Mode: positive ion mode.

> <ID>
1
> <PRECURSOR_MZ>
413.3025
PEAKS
413.302/100 "C25H42NaO3+ (precursor)"
395.292/1 "C25H40NaO2+ (loss of H2O)"
193.120/23 "C10H18NaO2+"
145.101/1
131.086/1
119.086/1
107.086/1
105.070/1 "C8H9+"
93.070/1
92.094/1
91.054/1 "C7H7+"
81.071/1
Result: Ion formula probably C25H42NaO3+. (p = 0.58). CE 27.5.

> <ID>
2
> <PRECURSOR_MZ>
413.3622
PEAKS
413.361/100 "C25H49O4+ (precursor)"
395.350/12
321.315/9 "C22H41O+ (loss of C3H8O3)"
135.117/10 "C10H15+"
121.101/12 "C9H13+"
111.117/6 "C8H15+"
109.102/13 "C8H13+"
107.086/14 "C8H11+"
97.101/27 "C7H13+"
97.065/10 "C6H9O+"
95.086/27 "C7H11+"
93.070/19 "C7H9+"
85.102/13 "C6H13+"
83.086/50 "C6H11+"
81.070/33 "C6H9+"
79.055/12 "C6H7+"
71.086/27 "C5H11+"
69.071/87 "C5H9+"
67.055/24 "C5H7+"
57.071/61 "C4H9+"
57.034/29 "C3H5O+"
55.055/66 "C4H7+"
Result: Composition C25H49O4+; not identified further. (p = 1.00). CE 27.5.

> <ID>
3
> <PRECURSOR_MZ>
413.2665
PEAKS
413.261/6
277.142/8 "C14H22NaO4+"
261.146/100 "C14H22NaO3+"
131.086/6 "C10H11+"
119.086/5 "C9H11+"
109.101/4 "C8H13+"
107.086/7 "C8H11+"
105.070/7 "C8H9+"
95.086/5 "C7H11+"
93.070/13 "C7H9+"
81.071/9 "C6H9+"
79.055/7 "C6H7+"
69.071/7 "C5H9+"
67.055/6 "C5H7+"
Result: C24H38NaO4+; most likely C24H38O4 as [M+Na]+. No structure assigned. (p = 0.74). CE 27.5.

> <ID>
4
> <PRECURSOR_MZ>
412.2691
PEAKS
225.148/12 "C13H21O3+"
151.111/7 "C10H15O+"
145.101/7 "C11H13+"
135.117/63 "C10H15+"
133.101/8 "C10H13+"
125.096/17 "C8H13O+"
119.085/7 "C9H11+"
111.081/14 "C7H11O+"
109.101/9 "C8H13+"
109.065/13 "C7H9O+"
107.086/55 "C8H11+"
105.070/21 "C8H9+"
95.086/13 "C7H11+"
95.049/24 "C6H7O+"
93.070/100 "C7H9+"
91.055/30 "C7H7+"
83.050/8 "C5H7O+"
81.070/34 "C6H9+"
79.055/31 "C6H7+"
69.071/8 "C5H9+"
67.055/15 "C5H7+"
55.055/13 "C4H7+"
Result: C22H38NO6+; most likely C22H34O6 as [M+NH4]+. No structure assigned. (p = 0.84). CE 27.5.

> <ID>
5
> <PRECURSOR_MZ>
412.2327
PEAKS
193.085/5 "C11H13O3+"
192.078/12 "C11H12O3+•"
165.091/4
161.059/4 "C10H9O2+"
133.101/4
133.065/5 "C9H9O+"
119.086/5 "C9H11+"
117.070/4
115.054/4
111.081/8 "C7H11O+"
109.065/18 "C7H9O+"
107.086/10 "C8H11+"
105.070/11 "C8H9+"
95.086/4
95.049/100 "C6H7O+"
93.070/29 "C7H9+"
91.055/16 "C7H7+"
81.070/17 "C6H9+"
79.055/15 "C6H7+"
67.055/13 "C5H7+"
65.039/4 "C5H5+"
55.055/4 "C4H7+"
Result: Ion formula probably C21H34NO7+. (p = 0.89). CE 27.5.

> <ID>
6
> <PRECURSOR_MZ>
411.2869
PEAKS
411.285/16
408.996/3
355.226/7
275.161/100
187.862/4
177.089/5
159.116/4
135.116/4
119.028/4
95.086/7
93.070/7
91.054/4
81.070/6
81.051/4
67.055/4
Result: Low-mass fragments fit 95.086 C7H11+, 93.070 C7H9+, 81.070 C6H9+. Tentative formulas, best first: C25H40NaO3+, score 0.08. CE 27.5.

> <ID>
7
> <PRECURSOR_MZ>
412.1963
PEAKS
347.148/8
273.111/6
272.104/10
258.088/6
211.096/4 "C11H15O4+"
181.064/4
137.060/100 "C8H9O2+"
122.036/5
Result: C20H30NO8+; most likely C20H26O8 as [M+NH4]+. No structure assigned. (p = 0.76). CE 27.5.

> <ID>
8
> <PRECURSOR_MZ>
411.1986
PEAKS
411.198/100 "C19H32NaO8+ (precursor)"
249.147/3 "C13H22NaO3+"
249.112/1
231.136/2 "C13H20NaO2+"
209.154/1 "C13H21O2+"
203.053/1 "C6H12NaO6+"
167.143/2 "C11H19O+"
163.075/1 "C10H11O2+"
151.111/1 "C10H15O+"
109.101/1 "C8H13+"
107.086/1 "C8H11+"
105.070/1 "C8H9+"
95.086/1 "C7H11+"
95.049/1 "C6H7O+"
93.070/1 "C7H9+"
85.029/2 "C4H5O2+"
83.050/2 "C5H7O+"
81.071/1 "C6H9+"
69.071/1 "C5H9+"
69.034/2 "C4H5O+"
67.055/1 "C5H7+"
55.055/1 "C4H7+"
Result: Ion formula probably C19H32NaO8+. (p = 0.74). CE 27.5.
Chance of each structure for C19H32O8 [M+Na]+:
CC(=O)C=CC1C(C)C(OC2OC(CO)C(O)C(O)C2O)C(O)CC1(C)C (0.09)
5a,6a-Epoxy-7E-megastigmene-3a,9e-diol 3-glucoside, CC(O)C=CC12OC1(C)CC(OC1OC(CO)C(O)C(O)C1O)CC2(C)C (0.08)
Phlomuroside, CC(C=CC12OC1(C)CC(O)CC2(C)C)OC1OC(CO)C(O)C(O)C1O (0.06)
something else (0.77)

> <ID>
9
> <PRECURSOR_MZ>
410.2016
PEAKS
231.123/16 "C11H19O5+"
213.112/8 "C11H17O4+"
199.096/74 "C10H15O4+"
181.086/35 "C10H13O3+"
163.075/90 "C10H11O2+"
153.091/31 "C9H13O2+"
137.096/18 "C9H13O+"
135.080/100 "C9H11O+"
125.060/14 "C7H9O2+"
117.070/8 "C9H9+"
111.044/6 "C6H7O2+"
109.101/41 "C8H13+"
109.065/6 "C7H9O+"
107.086/65 "C8H11+"
97.065/16 "C6H9O+"
97.029/6 "C5H5O2+"
85.029/9 "C4H5O2+"
79.055/10 "C6H7+"
69.071/10 "C5H9+"
69.034/7 "C4H5O+"
67.055/8 "C5H7+"
55.019/6 "C3H3O+"
Result: C17H32NO10+; most likely C17H28O10 as [M+NH4]+. No structure assigned. (p = 0.83). CE 27.5.
Chance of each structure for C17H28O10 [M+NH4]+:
COC(O)C1=COC(OC2OC(CO)C(O)C(O)C2O)C2C1CC(O)C2C (0.09)
COCC1=COC(OC2OC(CO)C(O)C(O)C2O)C2C(C)C(O)C(O)C12 (in silico) (0.04)
something else (0.87)

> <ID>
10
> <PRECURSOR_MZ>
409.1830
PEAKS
409.183/100 "C19H30NaO8+ (precursor)"
285.094/1 "C11H18NaO7+"
247.130/2 "C13H20NaO3+"
229.120/1 "C13H18NaO2+"
133.101/1 "C10H13+"
119.085/1 "C9H11+"
107.085/1 "C8H11+"
105.070/1 "C8H9+"
93.071/1 "C7H9+"
81.070/1 "C6H9+"
Result: Ion formula probably C19H30NaO8+. (p = 0.83). CE 27.5.

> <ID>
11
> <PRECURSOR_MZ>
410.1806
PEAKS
339.122/14 "C20H19O5+ (loss of H9NO3)"
321.111/6
311.128/7 "C19H19O4+ (loss of CH9NO4)"
309.111/19
277.086/17 "C18H13O3+"
249.090/8
203.070/16 "C12H11O3+"
199.096/10
191.071/7 "C11H11O3+"
179.070/7 "C10H11O3+"
175.075/23 "C11H11O2+"
163.075/28 "C10H11O2+"
160.051/9
153.091/7 "C9H13O2+"
147.044/66 "C9H7O2+"
137.060/100 "C8H9O2+"
135.080/16 "C9H11O+"
122.036/8
119.049/17 "C8H7O+"
107.086/16 "C8H11+"
91.055/8 "C7H7+"
79.055/8 "C6H7+"
Result: Ion formula probably C20H28NO8+. (p = 0.83). CE 27.5.

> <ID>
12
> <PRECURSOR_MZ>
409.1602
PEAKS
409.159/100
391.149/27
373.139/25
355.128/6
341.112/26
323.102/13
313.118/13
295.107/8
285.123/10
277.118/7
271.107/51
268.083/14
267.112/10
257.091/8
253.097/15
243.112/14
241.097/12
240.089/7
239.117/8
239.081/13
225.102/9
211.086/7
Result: C19H25N2O8+; most likely C19H24N2O8 as [M+H]+. No structure assigned. CE 27.5.

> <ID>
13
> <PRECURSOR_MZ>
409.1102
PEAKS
409.110/100 "C17H22NaO10+ (precursor)"
247.058/4 "C11H12NaO5+"
246.051/1 "C11H11NaO5+•"
213.076/1 "C10H13O5+"
193.086/1 "C11H13O3+"
185.041/6 "C6H10NaO5+"
170.027/3
165.091/1 "C10H13O2+"
165.054/1 "C9H9O3+"
151.039/4 "C8H7O3+"
149.060/1 "C9H9O2+"
138.055/4
125.060/3 "C7H9O2+"
123.044/1 "C7H7O2+"
119.086/3 "C9H11+"
107.049/1 "C7H7O+"
95.050/1 "C6H7O+"
91.055/1 "C7H7+"
85.029/1 "C4H5O2+"
79.055/1 "C6H7+"
73.029/2 "C3H5O2+"
57.034/1 "C3H5O+"
Result: Ion formula probably C17H22NaO10+. (p = 0.63). CE 27.5.

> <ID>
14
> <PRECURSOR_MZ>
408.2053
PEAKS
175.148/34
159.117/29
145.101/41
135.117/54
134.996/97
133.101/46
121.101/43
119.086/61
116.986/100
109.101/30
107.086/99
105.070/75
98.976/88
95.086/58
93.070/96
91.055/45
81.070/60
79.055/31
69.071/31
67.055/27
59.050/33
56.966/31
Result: Low-mass fragments fit 159.117 C12H15+, 145.101 C11H13+, 135.117 C10H15+, 133.101 C10H13+, 121.101 C9H13+, 119.086 C9H11+, 109.101 C8H13+, 107.086 C8H11+, 105.070 C8H9+, 95.086 C7H11+, 93.070 C7H9+, 91.055 C7H7+, 81.070 C6H9+, 79.055 C6H7+. Often a marker: 91.055 (benzyl or tropylium); isomers are possible. CE 27.5.

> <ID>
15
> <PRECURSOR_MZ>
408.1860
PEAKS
229.107/7 "C11H17O5+"
211.096/9 "C11H15O4+"
167.070/100 "C9H11O3+"
85.029/4 "C4H5O2+"
Result: [M+NH4]+ of C17H26O10; a weak lead is COc1cc(CC(O)CO)cc(OC)c1OC1OC(CO)C(O)C(O)C1O or something close to it. (p = 0.52). CE 27.5.
Chance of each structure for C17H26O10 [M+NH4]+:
COc1cc(CC(O)CO)cc(OC)c1OC1OC(CO)C(O)C(O)C1O (0.52)
Todatriol glucoside, COc1cc(CC(O)COC2OC(CO)C(O)C(O)C2O)cc(O)c1OC (0.10)
COc1cc(CC(O)COC2OC(CO)C(O)C(O)C2O)cc(OC)c1O (0.06)
something else (0.32)

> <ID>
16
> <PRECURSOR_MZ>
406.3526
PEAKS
406.352/100 "C22H48NO5+ (precursor)"
344.316/25 "C20H42NO3+ (loss of C2H6O2)"
300.289/60 "C18H38NO2+"
212.237/4 "C14H30N+"
146.117/10 "C7H16NO2+"
132.102/11 "C6H14NO2+"
114.092/5 "C6H12NO+"
107.086/5 "C8H11+"
105.070/6 "C8H9+"
95.086/4 "C7H11+"
93.070/6 "C7H9+"
88.076/4 "C4H10NO+"
86.097/7 "C5H12N+"
84.081/6 "C5H10N+"
81.070/7 "C6H9+"
72.081/5 "C4H10N+"
71.086/4 "C5H11+"
70.066/31 "C4H8N+"
67.055/4 "C5H7+"
58.066/4 "C3H8N+"
57.071/12 "C4H9+"
56.966/4
Result: [M+H]+ of C22H47NO5; a weak lead is CCCCCCCCCCCCN(CCOCCO)CCOCCOCCO or something close to it. Likely class: Organonitrogen compounds. (p = 0.66). CE 27.5.
Chance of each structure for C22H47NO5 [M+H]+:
CCCCCCCCCCCCN(CCOCCO)CCOCCOCCO (0.66)
CCCCCCCCCCCCN(CCO)CCOCCOCCOCCO (0.03)
something else (0.31)

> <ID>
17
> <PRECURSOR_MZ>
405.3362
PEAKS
405.336/17 "C26H45O3+ (precursor)"
139.039/100 "C7H7O3+"
97.029/4
85.029/8 "C4H5O2+"
81.070/3
Result: C26H45O3+; most likely C26H44O3 as [M+H]+. No structure assigned. (p = 0.78). CE 27.5.

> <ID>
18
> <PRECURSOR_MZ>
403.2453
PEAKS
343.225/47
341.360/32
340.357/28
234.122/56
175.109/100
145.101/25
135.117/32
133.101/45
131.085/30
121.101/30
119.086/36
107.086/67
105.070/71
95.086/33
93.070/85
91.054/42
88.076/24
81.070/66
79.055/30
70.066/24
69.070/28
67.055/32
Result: Mass differences fit C2H4O2 to 343.225. Low-mass fragments fit 145.101 C11H13+, 135.117 C10H15+, 133.101 C10H13+, 131.085 C10H11+, 121.101 C9H13+, 119.086 C9H11+, 107.086 C8H11+, 105.070 C8H9+, 95.086 C7H11+, 93.070 C7H9+, 91.054 C7H7+, 88.076 C4H10NO+, 81.070 C6H9+, 79.055 C6H7+, 70.066 C4H8N+, 69.070 C5H9+, 67.055 C5H7+. Often a marker: 91.054 (benzyl or tropylium), 70.066 (proline immonium); isomers are possible. CE 27.5.

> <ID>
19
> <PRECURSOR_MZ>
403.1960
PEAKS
335.094/6
333.078/11
223.133/12 "C13H19O3+"
205.122/33 "C13H17O2+"
167.070/20 "C9H11O3+"
159.117/11 "C12H15+"
139.075/5 "C8H11O2+"
127.075/7 "C7H11O2+"
121.065/100 "C8H9O+"
119.086/7 "C9H11+"
109.102/5 "C8H13+"
105.070/6 "C8H9+"
97.065/5 "C6H9O+"
95.086/5 "C7H11+"
95.050/11 "C6H7O+"
93.070/79 "C7H9+"
91.055/18 "C7H7+"
85.029/10 "C4H5O2+"
83.050/10 "C5H7O+"
81.070/5 "C6H9+"
69.071/7 "C5H9+"
69.034/19 "C4H5O+"
Result: C19H31O9+; most likely C19H30O9 as [M+H]+. No structure assigned. (p = 0.80). CE 27.5.

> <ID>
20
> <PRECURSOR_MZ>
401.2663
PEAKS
401.266/7 "C23H38NaO4+ (precursor)"
260.175/6
259.167/100 "C15H24NaO2+"
217.155/31
216.149/19
149.095/5 "C10H13O+"
147.117/6 "C11H15+"
145.101/16 "C11H13+"
133.101/9 "C10H13+"
123.078/8 "C6H12NaO+"
121.102/16 "C9H13+"
119.085/18 "C9H11+"
109.101/7 "C8H13+"
107.086/24 "C8H11+"
105.070/24 "C8H9+"
95.086/21 "C7H11+"
93.070/27 "C7H9+"
91.055/17 "C7H7+"
81.070/25 "C6H9+"
79.055/9 "C6H7+"
69.071/7 "C5H9+"
67.055/5 "C5H7+"
Result: Ion formula probably C23H38NaO4+. (p = 0.86). CE 27.5.

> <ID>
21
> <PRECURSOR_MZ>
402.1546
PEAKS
402.153/40 "C21H24NO7+ (precursor)"
345.096/6
181.049/4 "C9H9O4+"
177.054/68 "C10H9O3+"
163.039/13 "C9H7O3+"
149.060/9 "C9H9O2+"
139.039/17 "C7H7O3+"
135.044/6 "C8H7O2+"
121.065/4
70.066/100 "C4H8N+"
Result: Ion formula probably C21H24NO7+. (p = 0.65). CE 27.5.
Chance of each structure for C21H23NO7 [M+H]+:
Oc1cc(C2Oc3c(c(O)cc(O)c3C3CCN3C3CC3)CC2O)cc(O)c1O (in silico) (0.11)
something else (0.89)

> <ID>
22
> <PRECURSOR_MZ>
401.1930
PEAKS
369.166/100
217.083/22 "C11H14NaO3+"
216.075/74 "C11H13NaO3+•"
149.096/14 "C10H13O+"
145.101/13 "C11H13+"
133.101/20 "C10H13+"
131.085/16 "C10H11+"
119.086/25 "C9H11+"
109.101/12 "C8H13+"
109.065/10 "C7H9O+"
107.086/30 "C8H11+"
105.070/36 "C8H9+"
97.065/21 "C6H9O+"
95.086/19 "C7H11+"
95.050/15 "C6H7O+"
93.070/50 "C7H9+"
91.055/29 "C7H7+"
81.070/29 "C6H9+"
79.055/20 "C6H7+"
69.071/11 "C5H9+"
67.055/15 "C5H7+"
55.055/10 "C4H7+"
Result: Ion formula probably C21H30NaO6+. (p = 0.89). CE 27.5.

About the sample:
Source given for the study: Illicium henryi
Acquired on: Q Exactive
Study: Reference metabolome of Illicium henryi, several tissues, redundant spectra removed
